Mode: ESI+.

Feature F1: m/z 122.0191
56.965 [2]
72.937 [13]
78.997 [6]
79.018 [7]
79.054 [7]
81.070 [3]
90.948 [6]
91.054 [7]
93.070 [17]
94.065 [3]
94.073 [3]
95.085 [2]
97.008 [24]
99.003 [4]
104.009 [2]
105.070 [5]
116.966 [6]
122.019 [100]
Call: Formula: undetermined. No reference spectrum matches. Observed at 3.3 min.

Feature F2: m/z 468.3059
89.878 [5]
91.914 [5]
110.071 [64] = C5H8N3+
156.077 [100] = C6H10N3O2+
304.908 [6]
347.144 [4]
468.303 [17] = precursor
Call: Ion formula probably C24H42N3O6+. Likely class: Carboxylic acids and derivatives. Observed at 3.4 min.
Structure candidates for C24H41N3O6 [M+H]+, most likely first: CCCCCCCCC1OOC(CCCCCCCC(=O)NC(Cc2cnc[nH]2)C(=O)O)O1 (in silico), p=11%; something else, p=89%

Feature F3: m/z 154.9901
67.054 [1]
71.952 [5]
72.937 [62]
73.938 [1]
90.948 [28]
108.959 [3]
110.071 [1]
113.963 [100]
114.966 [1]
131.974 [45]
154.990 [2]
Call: Likely inorganic or metal-containing ion. Observed at 3.5 min.

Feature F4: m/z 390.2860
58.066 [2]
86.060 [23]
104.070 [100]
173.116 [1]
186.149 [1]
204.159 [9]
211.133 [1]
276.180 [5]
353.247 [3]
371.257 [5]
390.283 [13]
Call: Fragments with one fitting formula: 104.070 C4H10NO2+, 86.060 C4H8NO+. Candidate ion formulas, none certain: C20H40NO6+ 0.36. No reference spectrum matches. Observed at 3.7 min.

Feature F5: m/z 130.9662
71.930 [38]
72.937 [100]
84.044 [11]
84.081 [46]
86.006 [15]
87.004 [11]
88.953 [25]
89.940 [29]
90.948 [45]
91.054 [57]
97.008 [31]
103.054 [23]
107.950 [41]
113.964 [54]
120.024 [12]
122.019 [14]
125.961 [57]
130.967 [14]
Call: Likely inorganic or metal-containing ion. Observed at 3.7 min.

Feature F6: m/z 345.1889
67.055 [2] = C5H7+
93.070 [3] = C7H9+
95.086 [3] = C7H11+
106.884 [3]
244.119 [3]
272.200 [3]
273.166 [54] = C12H26NaO5+ (C3H4O2 lost)
290.209 [3]
308.221 [4]
327.168 [3]
345.188 [100] = precursor
Call: Likely formula C15H30O7 ([M+Na]+, ion C15H30NaO7+). A better scan would help confirm this. Observed at 3.5 min.
Structure candidates for C15H30O7 [M+Na]+, most likely first: CC(O)COC(C)COC(C)COC(C)COCCC(=O)O, p=16%; CC(O)COC(C)COC(C)COC(C)COC(C)C(=O)O (in silico), p=9%; CCCCOCCOCCOCCOCCOCCC(=O)O, p=5%; something else, p=70%

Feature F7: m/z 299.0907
81.070 [5] = C6H9+
105.070 [4] = C8H9+ (C9H6O5 lost)
107.049 [100] = C7H7O+ (C10H8O4 lost)
107.085 [4]
145.101 [11]
147.116 [4]
159.117 [17]
171.116 [6]
173.132 [5]
193.049 [5] = C10H9O4+ (C7H6O lost)
197.132 [6]
225.091 [5] = C15H13O2+ (C2H2O3 lost)
239.070 [24] = C15H11O3+ (C2H4O2 lost)
253.085 [33] = C16H13O3+ (CH2O2 lost)
253.195 [31]
281.081 [15] = C17H13O4+ (H2O lost)
281.189 [11]
299.093 [4] = precursor
Call: Ion formula probably C17H15O5+. Observed at 3.5 min.
Structure candidates for C17H14O5 [M+H]+, most likely first: O=C1C=C(c2ccc(O)cc2O)C(Cc2ccc(O)cc2)O1, p=33%; something else, p=67%

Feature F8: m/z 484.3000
61.920 [6]
83.085 [8] = C6H11+
86.976 [7]
110.071 [64] = C5H8N3+
156.077 [13] = C6H10N3O2+
438.297 [9] = C23H40N3O5+ (CH2O2 lost)
450.320 [9]
484.301 [100] = precursor
Call: Likely formula C24H41N3O7 ([M+H]+, ion C24H42N3O7+). Likely class: Carboxylic acids and derivatives. Observed at 3.5 min.
Structure candidates for C24H41N3O7 [M+H]+, most likely first: CC(CCCCCCCCCC(=O)NC(Cc1cnc[nH]1)C(=O)O)OC1OC(C)C(O)CC1O (in silico), p=11%; something else, p=89%

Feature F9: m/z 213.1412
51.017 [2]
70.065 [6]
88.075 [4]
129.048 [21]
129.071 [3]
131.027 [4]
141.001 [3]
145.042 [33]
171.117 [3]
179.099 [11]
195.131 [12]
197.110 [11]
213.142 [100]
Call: Neutral losses: H2O to 195.131. Fragments with one fitting formula: 70.065 C4H8N+. Formula: undetermined. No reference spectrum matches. Observed at 3.6 min.

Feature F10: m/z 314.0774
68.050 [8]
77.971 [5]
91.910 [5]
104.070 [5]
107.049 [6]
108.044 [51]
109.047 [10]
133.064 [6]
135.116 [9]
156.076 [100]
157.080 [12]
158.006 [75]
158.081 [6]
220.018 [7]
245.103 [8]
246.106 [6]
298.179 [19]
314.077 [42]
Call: Fragments with one fitting formula: 156.076 C6H10N3O2+, 135.116 C10H15+, 108.044 C6H6NO+, 107.049 C7H7O+, 68.050 C4H6N+. Formula: undetermined. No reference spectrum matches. Observed at 3.7 min.

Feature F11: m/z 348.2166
51.917 [2]
55.055 [5] = C4H7+
62.930 [2]
81.876 [2]
101.060 [6] = C5H9O2+
147.864 [2]
230.153 [32] = C15H20NO+ (C5H10O3 lost)
248.165 [5] = C15H22NO2+ (C5H8O2 lost)
295.096 [3]
348.217 [100] = precursor
Call: Ion formula probably C20H30NO4+. Observed at 3.5 min.
Structure candidates for C20H30NO4 [M]+, most likely first: O=C(O)CCCCCCCC=Cc1cccc[n+]1CCCCC(=O)O (in silico), p=13%; O=C(O)CCCCCCCC=Cc1ccc[n+](CCCCC(=O)O)c1 (in silico), p=4%; something else, p=83%

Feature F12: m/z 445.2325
57.088 [3]
72.081 [63] = C4H10N+
78.959 [3]
84.096 [3]
117.038 [3]
137.060 [53] = C8H9O2+
179.070 [19] = C10H11O3+
187.002 [3]
250.143 [100] = C14H20NO3+ (C10H13NO3 lost)
267.170 [77] = C14H23N2O3+ (C10H10O3 lost)
268.172 [4]
301.153 [13] = C17H21N2O3+ (C7H12O3 lost)
315.982 [3]
320.112 [4]
445.237 [21] = precursor
Call: [M+H]+ of C24H32N2O6; best candidate, uncertain: JBIR-94, COc1cc(CCC(=O)NCCCCNC(=O)CCc2ccc(O)c(OC)c2)ccc1O. Likely class: Phenols. Observed at 3.4 min.
Structure candidates for C24H32N2O6 [M+H]+, most likely first: JBIR-94, COc1cc(CCC(=O)NCCCCNC(=O)CCc2ccc(O)c(OC)c2)ccc1O, p=69%; something else, p=31%

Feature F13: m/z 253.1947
53.965 [5]
109.848 [5]
133.101 [6] = C10H13+ (C9H12 lost)
157.101 [7] = C12H13+ (C7H12 lost)
197.132 [12] = C15H17+ (C4H8 lost)
236.127 [14]
253.194 [100] = precursor
Call: Composition C19H25+; not identified further. A better scan would help confirm this. Observed at 3.5 min.
Structure candidates for C19H26O [M+H-H2O]+, most likely first: CC12CCCC1C1CCc3cc(CO)ccc3C1CC2, p=10%; C=C1CCCC2(C)c3ccc(C(C)(C)O)cc3CCC12 (in silico), p=3%; something else, p=87%

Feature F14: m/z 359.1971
80.939 [7]
83.970 [6]
164.021 [7]
168.079 [8]
306.149 [10] = C20H20NO2+ (2 H2O + NH3 lost)
324.159 [41] = C20H22NO3+ (H2O + NH3 lost)
342.169 [100] = C20H24NO4+ (NH3 lost)
343.174 [11]
359.195 [28] = precursor
Call: Likely formula C20H26N2O4 ([M+H]+, ion C20H27N2O4+). A better scan would help confirm this. Observed at 3.6 min.
Structure candidates for C20H26N2O4 [M+H]+, most likely first: O=C(O)CCCCCCCC1NC(C(=O)O)Cc2c1[nH]c1ccccc21 (in silico), p=14%; something else, p=86%

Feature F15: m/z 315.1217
105.070 [5] = C8H9+
107.049 [12] = C7H7O+
121.065 [3]
123.044 [10] = C7H7O2+ (C11H12O3 lost)
133.065 [100] = C9H9O+ (C9H10O4 lost)
134.068 [4]
145.065 [4]
149.060 [8] = C9H9O2+ (C9H10O3 lost)
165.054 [8] = C9H9O3+ (C9H10O2 lost)
177.054 [2]
203.070 [2]
251.106 [2]
261.090 [4]
264.078 [2]
279.100 [11] = C18H15O3+ (2 H2O lost)
297.075 [4]
297.111 [16] = C18H17O4+ (H2O lost)
315.121 [4] = precursor
Call: Tentatively 6-Hydroxyenterolactone, O=C1OCC(Cc2cccc(O)c2)C1Cc1cc(O)ccc1O or a related isomer (C18H18O5, [M+H]+). Likely class: Furanoid lignans. Observed at 3.6 min.
Structure candidates for C18H18O5 [M+H]+, most likely first: 5-Hydroxyenterolactone, O=C1OCC(Cc2cccc(O)c2)C1Cc1cc(O)cc(O)c1, p=26%; 4'-Hydroxyenterolactone, O=C1OCC(Cc2ccc(O)c(O)c2)C1Cc1cccc(O)c1, p=10%; 4-Hydroxyenterolactone, O=C1OCC(Cc2cccc(O)c2)C1Cc1ccc(O)c(O)c1, p=8%; 6'-Hydroxyenterolactone, O=C1OCC(Cc2cc(O)ccc2O)C1Cc1cccc(O)c1, p=4%; 6-Hydroxyenterolactone, O=C1OCC(Cc2cccc(O)c2)C1Cc1cc(O)ccc1O, p=4%; something else, p=48%

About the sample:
Organism: Mus musculus
Mass spectrometer: Q Exactive
Study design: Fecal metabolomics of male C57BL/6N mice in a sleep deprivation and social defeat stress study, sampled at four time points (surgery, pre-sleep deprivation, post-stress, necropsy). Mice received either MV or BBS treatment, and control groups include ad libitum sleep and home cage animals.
Strain: C57BL/6N
Sleep: sleep deprivation
Latitude and longitude as deposited: 42.06 N, 87.67 W
Method: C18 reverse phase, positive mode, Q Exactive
Time: surgery
Treatment: BBS (control)
Material: stool
Extract: methanol-water (1:1)
Data set: ONR Primary - Stool
MassIVE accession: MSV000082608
